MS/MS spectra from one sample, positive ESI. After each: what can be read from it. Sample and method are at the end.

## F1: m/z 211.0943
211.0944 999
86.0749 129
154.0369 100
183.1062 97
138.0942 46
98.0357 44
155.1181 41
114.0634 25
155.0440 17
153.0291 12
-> Low-mass fragments fit 155.0440 C6H7N2O3+. Observed at 2.4 min.

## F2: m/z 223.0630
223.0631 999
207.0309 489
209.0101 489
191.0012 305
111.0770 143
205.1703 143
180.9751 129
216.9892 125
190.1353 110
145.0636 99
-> Unknown. Observed at 3.3 min.

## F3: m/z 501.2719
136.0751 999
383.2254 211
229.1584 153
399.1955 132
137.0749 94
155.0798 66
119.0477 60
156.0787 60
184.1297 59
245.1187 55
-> Low-mass fragments fit 156.0787 C11H10N+, 136.0751 C8H10NO+. Observed at 3.7 min.

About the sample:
Instrument: maXis 4G
Sample metadata: run type: blank
Project: AMG Bloom Attack
Keywords: bacteria, cultures, bloom
